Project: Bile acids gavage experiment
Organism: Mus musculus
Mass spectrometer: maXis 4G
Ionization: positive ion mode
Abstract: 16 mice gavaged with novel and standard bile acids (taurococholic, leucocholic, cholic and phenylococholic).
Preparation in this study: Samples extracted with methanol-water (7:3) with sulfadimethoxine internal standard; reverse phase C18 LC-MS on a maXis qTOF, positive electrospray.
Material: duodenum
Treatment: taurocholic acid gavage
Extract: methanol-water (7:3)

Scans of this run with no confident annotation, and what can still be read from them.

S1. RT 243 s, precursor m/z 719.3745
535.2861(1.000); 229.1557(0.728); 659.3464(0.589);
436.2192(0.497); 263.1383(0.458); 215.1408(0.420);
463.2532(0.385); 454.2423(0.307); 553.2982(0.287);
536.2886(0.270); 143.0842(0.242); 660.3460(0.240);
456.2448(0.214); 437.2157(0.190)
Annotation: Ranked ion formulas (unconfirmed): C34H59N2O12S+ (92% of fragment height). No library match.

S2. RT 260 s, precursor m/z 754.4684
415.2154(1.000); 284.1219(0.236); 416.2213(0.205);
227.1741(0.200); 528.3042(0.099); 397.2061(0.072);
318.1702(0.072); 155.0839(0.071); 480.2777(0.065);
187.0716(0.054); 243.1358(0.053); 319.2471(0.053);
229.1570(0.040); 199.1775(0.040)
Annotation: Best ion formula, uncertain: C36H64N7O10+.
Peak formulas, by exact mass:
  528.3042 = C24H42N5O8+
  480.2777 = C18H38N7O8+
  415.2154 = C13H31N6O9+
  397.2061 = C13H29N6O8+
  319.2471 = C13H31N6O3+
  318.1702 = C18H24NO4+
  284.1219 = C7H18N5O7+
  187.0716 = C7H11N2O4+

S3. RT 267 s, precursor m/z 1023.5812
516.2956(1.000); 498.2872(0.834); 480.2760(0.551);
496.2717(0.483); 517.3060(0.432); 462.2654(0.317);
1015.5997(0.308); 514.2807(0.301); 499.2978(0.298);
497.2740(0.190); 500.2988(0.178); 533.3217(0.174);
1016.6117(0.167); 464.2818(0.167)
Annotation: Best ion formula, uncertain: C52H90N2NaO12S2+. The selected precursor is its M+2 isotope peak.

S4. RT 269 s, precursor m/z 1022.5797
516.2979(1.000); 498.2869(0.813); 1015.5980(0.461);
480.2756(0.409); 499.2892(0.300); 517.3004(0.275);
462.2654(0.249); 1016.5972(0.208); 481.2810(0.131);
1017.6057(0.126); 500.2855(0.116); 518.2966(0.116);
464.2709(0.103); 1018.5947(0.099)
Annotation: Best ion formula, uncertain: C52H90N2NaO12S2+. The selected precursor is its M+1 isotope peak.

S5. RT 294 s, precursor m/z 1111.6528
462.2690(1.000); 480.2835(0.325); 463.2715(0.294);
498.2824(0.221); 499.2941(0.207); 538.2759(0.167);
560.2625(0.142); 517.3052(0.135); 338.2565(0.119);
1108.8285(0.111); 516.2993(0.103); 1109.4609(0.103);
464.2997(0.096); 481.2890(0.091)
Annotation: Best ion formula, uncertain: C58H99N2O14S2+. Another ion of the same compound would help confirm this.
Peak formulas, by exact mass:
  464.2997 = C30H42NOS+
  462.2690 = C26H40NO4S+
  338.2565 = C16H36NO6+

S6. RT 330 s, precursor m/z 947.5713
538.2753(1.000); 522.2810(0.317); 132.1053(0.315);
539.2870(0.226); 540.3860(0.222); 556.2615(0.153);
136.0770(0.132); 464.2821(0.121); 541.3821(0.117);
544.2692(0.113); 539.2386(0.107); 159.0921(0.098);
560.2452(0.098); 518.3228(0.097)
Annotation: Fragments with one fitting formula: 159.0921 C10H11N2+, 136.0770 C8H10NO+. No confident formula. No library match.

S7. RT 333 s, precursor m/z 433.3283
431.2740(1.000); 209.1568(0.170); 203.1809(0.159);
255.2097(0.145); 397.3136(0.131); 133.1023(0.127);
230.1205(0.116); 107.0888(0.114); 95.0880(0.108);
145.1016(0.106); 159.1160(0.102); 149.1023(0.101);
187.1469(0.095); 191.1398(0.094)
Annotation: Best ion formula, uncertain: C27H45O4+. Some main peaks are unassigned, so the spectrum may be mixed.

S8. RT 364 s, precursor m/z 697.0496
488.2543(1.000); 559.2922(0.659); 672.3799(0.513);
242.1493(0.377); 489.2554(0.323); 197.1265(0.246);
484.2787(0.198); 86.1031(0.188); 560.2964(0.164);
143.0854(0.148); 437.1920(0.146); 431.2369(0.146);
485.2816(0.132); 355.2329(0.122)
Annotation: Fragments with one fitting formula: 143.0854 C11H11+. No confident formula. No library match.

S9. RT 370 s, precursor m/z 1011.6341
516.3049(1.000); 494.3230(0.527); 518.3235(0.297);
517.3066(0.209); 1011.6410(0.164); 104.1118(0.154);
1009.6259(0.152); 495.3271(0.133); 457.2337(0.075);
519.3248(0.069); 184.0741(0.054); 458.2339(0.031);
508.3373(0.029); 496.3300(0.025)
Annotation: Tentatively the lipid LPC 17:2 (C25H48NO7P, [2M+H]+). Another ion of the same compound would help confirm this.
Peak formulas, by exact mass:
  1011.6410 = C50H97N2O14P2+ (precursor)
  184.0741 = C5H15NO4P+

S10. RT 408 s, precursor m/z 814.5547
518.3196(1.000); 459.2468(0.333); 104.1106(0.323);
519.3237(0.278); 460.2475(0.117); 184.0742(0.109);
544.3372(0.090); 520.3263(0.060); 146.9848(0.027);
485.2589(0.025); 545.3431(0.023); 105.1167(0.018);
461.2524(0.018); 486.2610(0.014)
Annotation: Best ion formula, uncertain: C44H81NO10P+. A better scan would help confirm this.

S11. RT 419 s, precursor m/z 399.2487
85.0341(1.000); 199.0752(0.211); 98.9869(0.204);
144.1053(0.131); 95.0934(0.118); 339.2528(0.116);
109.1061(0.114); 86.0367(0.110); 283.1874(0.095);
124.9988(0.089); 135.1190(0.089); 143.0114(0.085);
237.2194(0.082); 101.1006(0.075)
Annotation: Best ion formula, uncertain: C18H40O7P+. Some main peaks are unassigned, so the spectrum may be mixed.

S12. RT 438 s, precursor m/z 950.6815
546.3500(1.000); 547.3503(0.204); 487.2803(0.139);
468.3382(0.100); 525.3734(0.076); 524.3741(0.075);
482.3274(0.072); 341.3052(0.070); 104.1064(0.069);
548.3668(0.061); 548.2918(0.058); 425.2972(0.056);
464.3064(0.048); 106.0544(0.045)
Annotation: Best ion formula, uncertain: C54H97NO10P+.
Peak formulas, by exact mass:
  546.3500 = C32H51O5P+•
  525.3734 = C30H54O5P+
  341.3052 = C21H41O3+
  104.1064 = C5H14NO+

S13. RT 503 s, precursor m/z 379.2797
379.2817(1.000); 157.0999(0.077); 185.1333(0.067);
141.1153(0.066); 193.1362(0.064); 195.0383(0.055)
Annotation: Best ion formula, uncertain: C21H40NaO4+.

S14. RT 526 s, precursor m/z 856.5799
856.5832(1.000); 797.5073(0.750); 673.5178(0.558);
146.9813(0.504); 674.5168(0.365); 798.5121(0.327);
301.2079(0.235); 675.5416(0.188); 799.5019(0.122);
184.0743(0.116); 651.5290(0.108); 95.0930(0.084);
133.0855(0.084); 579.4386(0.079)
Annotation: Best ion formula, uncertain: C48H84NNaO8P+.
